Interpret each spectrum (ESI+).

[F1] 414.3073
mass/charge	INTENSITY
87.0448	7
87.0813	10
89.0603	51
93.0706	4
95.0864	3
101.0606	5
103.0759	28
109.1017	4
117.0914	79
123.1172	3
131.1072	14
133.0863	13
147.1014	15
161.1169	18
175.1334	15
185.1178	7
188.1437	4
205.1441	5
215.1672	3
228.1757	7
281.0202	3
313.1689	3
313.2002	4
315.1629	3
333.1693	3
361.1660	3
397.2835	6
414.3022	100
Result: Small ions: 133.0863 C6H13O3+, 131.1072 C7H15O2+, 117.0914 C6H13O2+, 103.0759 C5H11O2+, 101.0606 C5H9O2+, 89.0603 C4H9O2+, 87.0448 C4H7O2+. Often a marker: 133.0863 (polyethylene glycol unit), 89.0603 (polyethylene glycol unit); isomers are possible. Retention time: 380 s.

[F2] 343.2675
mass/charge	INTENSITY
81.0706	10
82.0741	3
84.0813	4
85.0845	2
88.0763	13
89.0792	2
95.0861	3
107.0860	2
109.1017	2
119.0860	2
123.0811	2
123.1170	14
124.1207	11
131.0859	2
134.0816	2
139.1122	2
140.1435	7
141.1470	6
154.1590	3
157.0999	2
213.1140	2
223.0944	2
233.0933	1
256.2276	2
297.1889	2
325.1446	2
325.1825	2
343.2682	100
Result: Ion formula probably C19H36NO4+. The selected precursor is its M+1 isotope peak. (p = 0.76). Retention time: 381 s.

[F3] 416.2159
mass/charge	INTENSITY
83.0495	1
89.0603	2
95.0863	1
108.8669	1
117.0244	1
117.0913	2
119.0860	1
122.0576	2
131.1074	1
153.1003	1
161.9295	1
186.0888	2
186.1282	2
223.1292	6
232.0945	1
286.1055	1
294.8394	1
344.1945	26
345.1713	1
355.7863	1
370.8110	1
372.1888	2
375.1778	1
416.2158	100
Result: Small ions: 117.0913 C6H13O2+, 89.0603 C4H9O2+. Retention time: 386 s.

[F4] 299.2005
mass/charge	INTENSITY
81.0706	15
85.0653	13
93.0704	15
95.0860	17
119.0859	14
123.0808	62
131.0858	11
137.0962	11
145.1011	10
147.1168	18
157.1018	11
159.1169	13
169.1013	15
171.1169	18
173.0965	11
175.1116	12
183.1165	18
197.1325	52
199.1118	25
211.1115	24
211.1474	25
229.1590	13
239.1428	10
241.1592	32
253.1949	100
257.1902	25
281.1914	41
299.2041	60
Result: Losses from the precursor: H2O to 281.1914, C2H2O to 257.1902, CH2O2 to 253.1949. Small ions: 171.1169 C13H15+, 169.1013 C13H13+, 159.1169 C12H15+, 157.1018 C12H13+, 147.1168 C11H15+, 137.0962 C9H13O+, 131.0858 C10H11+, 123.0808 C8H11O+, 119.0859 C9H11+, 95.0860 C7H11+, 93.0704 C7H9+, 85.0653 C5H9O+, 81.0706 C6H9+. Retention time: 405 s.

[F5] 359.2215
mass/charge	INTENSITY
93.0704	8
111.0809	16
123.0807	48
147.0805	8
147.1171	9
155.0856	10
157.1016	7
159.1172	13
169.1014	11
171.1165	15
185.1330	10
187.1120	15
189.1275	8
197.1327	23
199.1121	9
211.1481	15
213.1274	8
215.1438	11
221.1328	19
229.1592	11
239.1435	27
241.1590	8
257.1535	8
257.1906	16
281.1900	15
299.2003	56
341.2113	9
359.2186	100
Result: Losses from the precursor: H2O to 341.2113, C2H4O2 to 299.2003. Small ions: 169.1014 C13H13+, 159.1172 C12H15+, 157.1016 C12H13+, 155.0856 C12H11+, 147.1171 C11H15+, 147.0805 C10H11O+, 123.0807 C8H11O+, 111.0809 C7H11O+, 93.0704 C7H9+. Retention time: 407 s.

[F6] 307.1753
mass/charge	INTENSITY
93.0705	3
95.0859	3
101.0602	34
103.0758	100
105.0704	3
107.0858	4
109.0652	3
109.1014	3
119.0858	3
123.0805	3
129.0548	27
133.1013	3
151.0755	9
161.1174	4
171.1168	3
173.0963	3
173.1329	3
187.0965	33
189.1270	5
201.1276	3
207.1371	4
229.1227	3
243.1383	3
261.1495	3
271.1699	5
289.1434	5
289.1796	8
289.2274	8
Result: Ion C14H27O7+, likely [M+H]+ of C14H26O7; structure open. (p = 0.78). Retention time: 408 s.
Fragment ions: 101.0602: C5H9O2+; 103.0758: C5H11O2+; 129.0548: C6H9O3+; 151.0755: C9H11O2+; 161.1174: C8H17O3+; 187.0965: C9H15O4+

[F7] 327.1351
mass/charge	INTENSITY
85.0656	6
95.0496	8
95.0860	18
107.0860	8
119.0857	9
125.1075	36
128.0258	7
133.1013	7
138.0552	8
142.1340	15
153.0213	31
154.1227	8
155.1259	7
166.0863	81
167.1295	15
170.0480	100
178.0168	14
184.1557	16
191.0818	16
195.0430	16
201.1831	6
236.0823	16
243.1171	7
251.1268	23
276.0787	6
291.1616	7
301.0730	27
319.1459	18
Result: Reads as metal adduct ion. (p = 0.53). Retention time: 422 s.

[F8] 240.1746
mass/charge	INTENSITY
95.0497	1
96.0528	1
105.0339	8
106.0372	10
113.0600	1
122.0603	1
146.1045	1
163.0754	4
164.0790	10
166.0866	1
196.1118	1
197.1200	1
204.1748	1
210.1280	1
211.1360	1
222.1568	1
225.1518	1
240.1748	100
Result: Not annotated. Retention time: 450 s.

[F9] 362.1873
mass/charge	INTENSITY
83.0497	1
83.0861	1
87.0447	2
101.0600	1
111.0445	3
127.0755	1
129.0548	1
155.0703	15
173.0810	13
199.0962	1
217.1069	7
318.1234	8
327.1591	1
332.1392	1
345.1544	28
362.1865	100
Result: Small ions: 155.0703 C8H11O3+, 111.0445 C6H7O2+, 87.0447 C4H7O2+. Retention time: 451 s.

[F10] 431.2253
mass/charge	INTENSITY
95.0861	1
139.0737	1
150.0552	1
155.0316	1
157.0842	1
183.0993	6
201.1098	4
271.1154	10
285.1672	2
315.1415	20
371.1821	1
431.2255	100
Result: Ion C19H36NaO9+, likely [M+Na]+ of C19H36O9; structure open. (p = 0.84). Retention time: 456 s.
Fragment ions: 183.0993: C8H16NaO3+; 201.1098: C8H18NaO4+; 271.1154: C11H20NaO6+; 285.1672: C13H26NaO5+; 315.1415: C13H24NaO7+; 431.2255: precursor

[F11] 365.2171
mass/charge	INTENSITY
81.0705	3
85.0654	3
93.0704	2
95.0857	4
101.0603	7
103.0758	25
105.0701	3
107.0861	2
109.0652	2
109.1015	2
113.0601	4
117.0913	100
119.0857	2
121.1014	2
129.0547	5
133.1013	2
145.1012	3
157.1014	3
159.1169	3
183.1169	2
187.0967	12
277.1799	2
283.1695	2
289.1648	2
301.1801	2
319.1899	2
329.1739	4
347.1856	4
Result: Ion C17H33O8+, likely [M+H]+ of C17H32O8; structure open. (p = 0.78). Retention time: 458 s.
Fragment ions: 95.0857: C7H11+; 101.0603: C5H9O2+; 103.0758: C5H11O2+; 117.0913: C6H13O2+; 129.0547: C6H9O3+; 187.0967: C9H15O4+

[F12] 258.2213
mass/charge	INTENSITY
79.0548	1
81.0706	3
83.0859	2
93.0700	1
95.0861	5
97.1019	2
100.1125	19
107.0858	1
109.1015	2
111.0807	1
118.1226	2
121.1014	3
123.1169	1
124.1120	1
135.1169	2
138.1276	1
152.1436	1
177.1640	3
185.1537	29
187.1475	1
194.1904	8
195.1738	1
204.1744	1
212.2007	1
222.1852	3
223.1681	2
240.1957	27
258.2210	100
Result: Small ions: 135.1169 C10H15+, 121.1014 C9H13+, 109.1015 C8H13+, 100.1125 C6H14N+, 97.1019 C7H13+, 95.0861 C7H11+, 83.0859 C6H11+, 81.0706 C6H9+. Retention time: 481 s.

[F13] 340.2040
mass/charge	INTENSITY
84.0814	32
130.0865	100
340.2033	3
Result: Ion formula probably C19H31ClNO2+. (p = 0.65). Retention time: 524 s.
Fragment ions: 84.0814: C5H10N+; 130.0865: C6H12NO2+; 340.2033: precursor
Ranked candidates for C19H30ClNO2 [M+H]+: Makalika ester, C=C(CC=CC=CCl)CC(OC(=O)C1CCCN1C)C(C)(C)C, p=0.43; none of these, p=0.57

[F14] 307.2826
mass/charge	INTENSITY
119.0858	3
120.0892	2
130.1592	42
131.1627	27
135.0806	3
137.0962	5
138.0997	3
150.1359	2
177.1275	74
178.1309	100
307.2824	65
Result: Composition C20H36NO+; not identified further. The selected precursor is its M+1 isotope peak. Retention time: 562 s.

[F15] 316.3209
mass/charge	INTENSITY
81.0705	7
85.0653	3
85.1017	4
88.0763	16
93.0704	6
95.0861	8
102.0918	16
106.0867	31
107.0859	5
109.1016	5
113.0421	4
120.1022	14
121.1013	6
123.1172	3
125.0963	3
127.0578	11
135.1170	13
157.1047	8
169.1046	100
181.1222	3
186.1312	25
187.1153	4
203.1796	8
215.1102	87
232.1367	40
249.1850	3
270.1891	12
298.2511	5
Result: Small ions: 120.1022 C5H14NO2+, 109.1016 C8H13+, 107.0859 C8H11+, 106.0867 C4H12NO2+, 102.0918 C5H12NO+, 95.0861 C7H11+, 93.0704 C7H9+, 88.0763 C4H10NO+, 81.0705 C6H9+. Retention time: 585 s.

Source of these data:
Source given for the study: environmental samples
Instrument: Q Exactive
Preparation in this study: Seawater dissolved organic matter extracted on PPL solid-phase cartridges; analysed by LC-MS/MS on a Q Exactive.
Setting: coastal survey (MBHUI)
Extract: PPL solid phase extraction
Material: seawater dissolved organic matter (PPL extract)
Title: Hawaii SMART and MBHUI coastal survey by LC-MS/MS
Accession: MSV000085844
